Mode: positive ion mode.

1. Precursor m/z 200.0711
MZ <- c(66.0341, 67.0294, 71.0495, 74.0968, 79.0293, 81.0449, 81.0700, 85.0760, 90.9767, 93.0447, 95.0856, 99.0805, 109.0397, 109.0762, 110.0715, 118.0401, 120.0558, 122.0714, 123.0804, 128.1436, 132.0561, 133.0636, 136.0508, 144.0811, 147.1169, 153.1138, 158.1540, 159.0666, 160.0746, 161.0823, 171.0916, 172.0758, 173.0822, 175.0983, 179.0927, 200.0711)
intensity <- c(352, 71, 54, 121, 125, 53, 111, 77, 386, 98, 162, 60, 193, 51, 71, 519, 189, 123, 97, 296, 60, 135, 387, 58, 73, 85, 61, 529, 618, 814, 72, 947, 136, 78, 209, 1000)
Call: Mass differences fit CO to 172.0758. Small ions: 159.0666 C8H7N4+, 144.0811 C10H10N+, 132.0561 C7H6N3+, 123.0804 C8H11O+, 122.0714 C6H8N3+, 120.0558 C6H6N3+, 110.0715 C5H8N3+, 109.0762 C6H9N2+, 93.0447 C5H5N2+, 85.0760 C4H9N2+, 81.0449 C4H5N2+, 79.0293 C4H3N2+, 67.0294 C3H3N2+, 66.0341 C4H4N+. No confident formula. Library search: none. RT 435 s.

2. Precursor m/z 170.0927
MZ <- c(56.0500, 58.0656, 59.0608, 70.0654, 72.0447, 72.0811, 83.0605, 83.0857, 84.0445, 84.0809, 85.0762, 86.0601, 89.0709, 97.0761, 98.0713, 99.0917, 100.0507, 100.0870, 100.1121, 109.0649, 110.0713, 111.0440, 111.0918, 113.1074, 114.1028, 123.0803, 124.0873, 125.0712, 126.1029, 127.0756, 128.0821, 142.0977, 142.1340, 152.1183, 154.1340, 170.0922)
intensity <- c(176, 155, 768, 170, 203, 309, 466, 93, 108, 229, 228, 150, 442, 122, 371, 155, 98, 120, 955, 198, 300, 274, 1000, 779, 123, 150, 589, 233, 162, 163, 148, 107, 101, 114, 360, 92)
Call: C7H12N3O2+; most likely C7H11N3O2 as [M+H]+. No structure assigned. RT 441 s.
Possible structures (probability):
- 1-Methyl-L-histidine, Cn1cnc(CC(N)C(=O)O)c1 as [M+H]+, p=0.06
- 3-methylhistidine, C[n+]1c[nH]cc1CC(N)C(=O)O as [M+H]+, p=0.06
- 2-(1H-imidazol-5-ylmethylamino)propanoic acid, CC(NCc1cnc[nH]1)C(=O)O as [M+H]+, p=0.04
- not listed, p=0.84
Peak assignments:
- 56.0500: C3H6N+
- 58.0656: C3H8N+
- 59.0608: C2H7N2+
- 70.0654: C4H8N+
- 72.0447: C3H6NO+
- 72.0811: C4H10N+
- 83.0605: C4H7N2+
- 83.0857: C6H11+
- 84.0445: C4H6NO+
- 84.0809: C5H10N+
- 85.0762: C4H9N2+
- 86.0601: C4H8NO+
- 89.0709: C3H9N2O+
- 97.0761: C5H9N2+
- 98.0713: C4H8N3+
- 99.0917: C5H11N2+
- 100.0507: C3H6N3O+
- 100.0870: C4H10N3+
- 110.0713: C5H8N3+
- 111.0440: C6H7O2+
- 111.0918: C6H11N2+
- 114.1028: C5H12N3+
- 124.0873: C6H10N3+
- 125.0712: C6H9N2O+
- 126.1029: C6H12N3+
- 128.0821: C5H10N3O+
- 142.0977: C6H12N3O+
- 170.0922: C7H12N3O2+ (precursor)

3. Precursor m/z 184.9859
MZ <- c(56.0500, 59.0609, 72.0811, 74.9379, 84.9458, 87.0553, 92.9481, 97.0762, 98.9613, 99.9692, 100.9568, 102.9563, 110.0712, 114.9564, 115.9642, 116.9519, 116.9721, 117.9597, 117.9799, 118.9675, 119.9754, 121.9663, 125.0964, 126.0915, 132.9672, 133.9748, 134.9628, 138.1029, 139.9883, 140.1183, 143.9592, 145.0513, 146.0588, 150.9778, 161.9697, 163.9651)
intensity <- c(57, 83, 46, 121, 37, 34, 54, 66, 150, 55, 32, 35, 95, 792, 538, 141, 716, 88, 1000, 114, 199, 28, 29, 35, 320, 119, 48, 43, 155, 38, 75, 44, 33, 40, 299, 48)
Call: Likely inorganic or metal-containing ion. This scan alone may not settle the call. RT 438 s.

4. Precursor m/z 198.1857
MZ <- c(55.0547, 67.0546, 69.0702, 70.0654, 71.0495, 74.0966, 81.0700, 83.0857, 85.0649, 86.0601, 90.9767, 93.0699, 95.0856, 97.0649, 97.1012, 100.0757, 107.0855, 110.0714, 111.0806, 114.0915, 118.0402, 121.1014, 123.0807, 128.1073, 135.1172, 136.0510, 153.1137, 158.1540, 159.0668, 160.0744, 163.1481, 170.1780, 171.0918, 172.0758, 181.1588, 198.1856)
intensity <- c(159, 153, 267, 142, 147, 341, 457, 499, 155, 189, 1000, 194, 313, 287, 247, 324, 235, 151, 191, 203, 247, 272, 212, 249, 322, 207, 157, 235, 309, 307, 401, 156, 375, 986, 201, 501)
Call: C12H24NO+; most likely C12H23NO as [M+H]+. No structure assigned. RT 425 s.
Peak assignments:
- 55.0547: C4H7+
- 67.0546: C5H7+
- 69.0702: C5H9+
- 70.0654: C4H8N+
- 71.0495: C4H7O+
- 74.0966: C4H12N+
- 81.0700: C6H9+
- 83.0857: C6H11+
- 85.0649: C5H9O+
- 86.0601: C4H8NO+
- 93.0699: C7H9+
- 95.0856: C7H11+
- 97.0649: C6H9O+
- 97.1012: C7H13+
- 100.0757: C5H10NO+
- 107.0855: C8H11+
- 111.0806: C7H11O+
- 114.0915: C6H12NO+
- 121.1014: C9H13+
- 128.1073: C7H14NO+
- 135.1172: C10H15+
- 158.1540: C9H20NO+
- 163.1481: C12H19+
- 181.1588: C12H21O+
- 198.1856: C12H24NO+ (precursor)

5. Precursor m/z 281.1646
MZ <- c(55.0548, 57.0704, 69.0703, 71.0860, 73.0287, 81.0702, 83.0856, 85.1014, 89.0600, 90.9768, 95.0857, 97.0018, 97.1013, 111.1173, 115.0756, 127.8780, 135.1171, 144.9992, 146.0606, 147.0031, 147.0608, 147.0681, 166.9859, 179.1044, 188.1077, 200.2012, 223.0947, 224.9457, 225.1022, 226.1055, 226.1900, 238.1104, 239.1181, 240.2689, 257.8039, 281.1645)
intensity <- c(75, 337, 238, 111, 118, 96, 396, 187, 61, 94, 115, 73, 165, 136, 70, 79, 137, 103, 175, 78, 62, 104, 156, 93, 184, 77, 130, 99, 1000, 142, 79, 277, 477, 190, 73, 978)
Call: Tentative composition C18H21N2O+. This scan alone may not settle the call. RT 433 s.
Peak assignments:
- 55.0548: C4H7+
- 57.0704: C4H9+
- 69.0703: C5H9+
- 71.0860: C5H11+
- 81.0702: C6H9+
- 83.0856: C6H11+
- 85.1014: C6H13+
- 95.0857: C7H11+
- 97.1013: C7H13+
- 111.1173: C8H15+
- 135.1171: C10H15+
- 146.0606: C9H8NO+
- 147.0681: C9H9NO+•
- 188.1077: C12H14NO+
- 225.1022: C14H13N2O+
- 238.1104: C15H14N2O+•
- 239.1181: C15H15N2O+
- 281.1645: C18H21N2O+ (precursor)

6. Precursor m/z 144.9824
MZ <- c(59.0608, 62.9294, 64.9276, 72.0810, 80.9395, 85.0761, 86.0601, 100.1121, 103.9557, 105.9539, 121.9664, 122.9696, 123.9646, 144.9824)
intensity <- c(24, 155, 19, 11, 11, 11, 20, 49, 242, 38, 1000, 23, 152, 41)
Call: Likely inorganic or metal-containing ion. RT 438 s.

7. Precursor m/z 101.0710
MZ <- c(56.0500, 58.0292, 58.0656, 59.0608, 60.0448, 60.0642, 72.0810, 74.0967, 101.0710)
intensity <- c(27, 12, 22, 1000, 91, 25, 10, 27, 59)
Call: C4H9N2O+; most likely C4H8N2O as [M+H]+. No structure assigned. RT 438 s.
Possible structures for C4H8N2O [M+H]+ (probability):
- N-(1-aminoethenyl)acetamide, C=C(N)NC(C)=O, p=0.19
- N-(methyliminomethyl)acetamide, CN=CNC(C)=O, p=0.07
- not listed, p=0.74
Peak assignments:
- 59.0608: C2H7N2+
- 60.0448: C2H6NO+
- 101.0710: C4H9N2O+ (precursor)

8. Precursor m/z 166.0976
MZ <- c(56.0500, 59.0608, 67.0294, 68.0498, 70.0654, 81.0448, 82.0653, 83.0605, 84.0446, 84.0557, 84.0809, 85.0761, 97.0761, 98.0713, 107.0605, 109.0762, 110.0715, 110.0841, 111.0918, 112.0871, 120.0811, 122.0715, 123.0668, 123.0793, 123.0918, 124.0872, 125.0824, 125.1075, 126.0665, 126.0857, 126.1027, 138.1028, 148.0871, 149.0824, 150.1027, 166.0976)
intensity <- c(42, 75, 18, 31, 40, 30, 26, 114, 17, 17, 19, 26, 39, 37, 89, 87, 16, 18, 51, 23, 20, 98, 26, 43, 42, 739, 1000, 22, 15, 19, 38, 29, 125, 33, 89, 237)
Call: C8H12N3O+; most likely C8H11N3O as [M+H]+. No structure assigned. RT 435 s.

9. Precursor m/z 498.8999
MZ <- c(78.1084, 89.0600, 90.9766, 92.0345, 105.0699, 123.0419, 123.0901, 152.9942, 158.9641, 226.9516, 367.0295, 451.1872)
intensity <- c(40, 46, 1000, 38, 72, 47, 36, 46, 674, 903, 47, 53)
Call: Likely salt cluster ion: C7H3O10F6Na6+. RT 433 s.

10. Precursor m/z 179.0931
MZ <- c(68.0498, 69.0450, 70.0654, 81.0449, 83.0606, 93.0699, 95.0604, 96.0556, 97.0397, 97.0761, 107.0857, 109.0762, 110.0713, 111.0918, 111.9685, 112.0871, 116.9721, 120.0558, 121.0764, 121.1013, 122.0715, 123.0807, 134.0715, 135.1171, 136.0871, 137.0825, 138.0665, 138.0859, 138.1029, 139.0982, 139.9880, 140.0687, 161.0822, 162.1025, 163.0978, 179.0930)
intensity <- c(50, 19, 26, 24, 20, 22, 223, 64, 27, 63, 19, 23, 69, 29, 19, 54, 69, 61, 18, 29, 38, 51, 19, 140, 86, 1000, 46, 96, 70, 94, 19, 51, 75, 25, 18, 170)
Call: C8H11N4O+; most likely C8H10N4O as [M+H]+. No structure assigned. RT 426 s.
Peak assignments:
- 68.0498: C4H6N+
- 95.0604: C5H7N2+
- 96.0556: C4H6N3+
- 97.0761: C5H9N2+
- 110.0713: C5H8N3+
- 112.0871: C5H10N3+
- 120.0558: C6H6N3+
- 136.0871: C7H10N3+
- 137.0825: C6H9N4+
- 138.0665: C6H8N3O+
- 161.0822: C8H9N4+
- 179.0930: C8H11N4O+ (precursor)

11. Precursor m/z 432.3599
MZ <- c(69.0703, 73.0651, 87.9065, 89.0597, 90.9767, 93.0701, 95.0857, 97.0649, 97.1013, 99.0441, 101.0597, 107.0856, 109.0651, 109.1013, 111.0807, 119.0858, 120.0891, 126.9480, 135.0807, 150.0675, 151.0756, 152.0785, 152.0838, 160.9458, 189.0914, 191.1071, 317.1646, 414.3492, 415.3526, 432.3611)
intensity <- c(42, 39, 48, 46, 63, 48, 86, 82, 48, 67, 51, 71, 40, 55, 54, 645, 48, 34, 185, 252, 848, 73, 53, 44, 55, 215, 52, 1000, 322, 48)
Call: Mass differences fit H2O to 414.3492. Small ions: 151.0756 C9H11O2+, 135.0807 C9H11O+, 119.0858 C9H11+, 111.0807 C7H11O+, 109.1013 C8H13+, 107.0856 C8H11+, 101.0597 C5H9O2+, 99.0441 C5H7O2+, 97.0649 C6H9O+, 95.0857 C7H11+. Candidate ion formulas, none certain: C24H51NO3P+, score 0.17. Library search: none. RT 427 s.

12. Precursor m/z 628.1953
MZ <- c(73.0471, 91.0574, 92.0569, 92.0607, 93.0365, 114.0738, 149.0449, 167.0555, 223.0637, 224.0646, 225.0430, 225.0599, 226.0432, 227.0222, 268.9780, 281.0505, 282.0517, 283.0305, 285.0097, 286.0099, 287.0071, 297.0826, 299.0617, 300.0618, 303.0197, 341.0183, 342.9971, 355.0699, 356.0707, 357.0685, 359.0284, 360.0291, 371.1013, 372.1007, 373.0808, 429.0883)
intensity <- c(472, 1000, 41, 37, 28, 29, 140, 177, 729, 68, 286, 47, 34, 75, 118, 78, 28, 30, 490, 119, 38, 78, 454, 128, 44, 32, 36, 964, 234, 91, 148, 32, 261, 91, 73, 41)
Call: Likely siloxane background ion. RT 439 s.

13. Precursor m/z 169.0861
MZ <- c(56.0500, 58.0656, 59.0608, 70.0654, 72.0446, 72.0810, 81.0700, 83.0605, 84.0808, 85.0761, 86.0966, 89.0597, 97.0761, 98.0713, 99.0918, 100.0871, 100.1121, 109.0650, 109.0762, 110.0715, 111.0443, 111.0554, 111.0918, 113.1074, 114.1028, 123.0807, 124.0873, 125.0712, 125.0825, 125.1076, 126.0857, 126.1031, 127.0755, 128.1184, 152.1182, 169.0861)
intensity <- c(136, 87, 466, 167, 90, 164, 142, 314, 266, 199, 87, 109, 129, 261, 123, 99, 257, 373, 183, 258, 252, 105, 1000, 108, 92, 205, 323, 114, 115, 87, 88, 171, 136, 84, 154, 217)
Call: Mass differences fit C2H2O to 127.0755, CH2O2 to 123.0807, C2H4O2 to 109.0650. Small ions: 127.0755 C7H11O2+, 125.0712 C6H9N2O+, 124.0873 C6H10N3+, 123.0807 C8H11O+, 111.0918 C6H11N2+, 111.0554 C5H7N2O+, 111.0443 C6H7O2+, 110.0715 C5H8N3+, 109.0762 C6H9N2+, 109.0650 C7H9O+, 100.0871 C4H10N3+, 99.0918 C5H11N2+, 98.0713 C4H8N3+, 97.0761 C5H9N2+, 89.0597 C4H9O2+, 81.0700 C6H9+, 59.0608 C2H7N2+, 58.0656 C3H8N+. Often a marker: 110.0715 (histidine immonium); isomers are possible. No confident formula. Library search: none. RT 429 s.

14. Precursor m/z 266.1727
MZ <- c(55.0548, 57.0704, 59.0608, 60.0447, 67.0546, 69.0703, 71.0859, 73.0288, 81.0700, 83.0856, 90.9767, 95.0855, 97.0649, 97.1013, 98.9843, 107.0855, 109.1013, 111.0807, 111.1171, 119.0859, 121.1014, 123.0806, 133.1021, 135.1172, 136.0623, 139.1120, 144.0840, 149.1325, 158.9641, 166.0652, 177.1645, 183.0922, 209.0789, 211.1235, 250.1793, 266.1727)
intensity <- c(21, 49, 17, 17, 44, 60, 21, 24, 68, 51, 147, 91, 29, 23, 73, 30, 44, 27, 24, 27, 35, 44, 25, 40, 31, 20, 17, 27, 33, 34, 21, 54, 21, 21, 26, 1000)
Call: The ion is C13H25NNaO3+. This ion alone may not settle the call. RT 426 s.
Peak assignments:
- 55.0548: C4H7+
- 57.0704: C4H9+
- 60.0447: C2H6NO+
- 67.0546: C5H7+
- 69.0703: C5H9+
- 71.0859: C5H11+
- 73.0288: C3H5O2+
- 81.0700: C6H9+
- 83.0856: C6H11+
- 95.0855: C7H11+
- 97.0649: C6H9O+
- 97.1013: C7H13+
- 107.0855: C8H11+
- 109.1013: C8H13+
- 111.0807: C7H11O+
- 111.1171: C8H15+
- 119.0859: C9H11+
- 121.1014: C9H13+
- 123.0806: C8H11O+
- 133.1021: C10H13+
- 135.1172: C10H15+
- 139.1120: C9H15O+
- 149.1325: C11H17+
- 177.1645: C13H21+
- 266.1727: C13H25NNaO3+ (precursor)

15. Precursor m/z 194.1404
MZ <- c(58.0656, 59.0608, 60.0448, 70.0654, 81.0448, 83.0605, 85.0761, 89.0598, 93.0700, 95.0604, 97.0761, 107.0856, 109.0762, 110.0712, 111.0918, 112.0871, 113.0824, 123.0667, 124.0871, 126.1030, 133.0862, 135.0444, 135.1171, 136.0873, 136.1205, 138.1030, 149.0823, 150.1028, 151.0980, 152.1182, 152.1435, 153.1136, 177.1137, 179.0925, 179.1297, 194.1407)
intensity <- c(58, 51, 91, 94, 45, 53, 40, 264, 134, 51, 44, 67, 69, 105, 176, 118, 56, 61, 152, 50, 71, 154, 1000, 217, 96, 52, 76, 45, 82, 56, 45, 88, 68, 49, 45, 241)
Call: The ion is C9H16N5+. This ion alone may not settle the call. RT 440 s.

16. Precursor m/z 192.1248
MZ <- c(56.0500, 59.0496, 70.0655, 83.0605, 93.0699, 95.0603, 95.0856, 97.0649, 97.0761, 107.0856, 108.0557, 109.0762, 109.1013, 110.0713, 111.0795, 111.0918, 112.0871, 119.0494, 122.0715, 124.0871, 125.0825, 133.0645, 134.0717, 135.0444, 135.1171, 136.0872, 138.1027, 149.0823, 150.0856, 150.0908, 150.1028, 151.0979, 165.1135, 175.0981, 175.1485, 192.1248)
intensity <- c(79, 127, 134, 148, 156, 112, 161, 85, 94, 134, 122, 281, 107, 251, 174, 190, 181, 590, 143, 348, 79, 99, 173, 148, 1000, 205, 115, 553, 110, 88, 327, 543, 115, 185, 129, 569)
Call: Tentative composition C9H14N5+. RT 428 s.
Peak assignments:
- 56.0500: C3H6N+
- 70.0655: C4H8N+
- 83.0605: C4H7N2+
- 95.0603: C5H7N2+
- 97.0761: C5H9N2+
- 108.0557: C5H6N3+
- 109.0762: C6H9N2+
- 110.0713: C5H8N3+
- 111.0918: C6H11N2+
- 112.0871: C5H10N3+
- 122.0715: C6H8N3+
- 124.0871: C6H10N3+
- 125.0825: C5H9N4+
- 134.0717: C7H8N3+
- 136.0872: C7H10N3+
- 138.1027: C7H12N3+
- 149.0823: C7H9N4+
- 150.1028: C8H12N3+
- 151.0979: C7H11N4+
- 165.1135: C8H13N4+
- 175.0981: C9H11N4+
- 192.1248: C9H14N5+ (precursor)

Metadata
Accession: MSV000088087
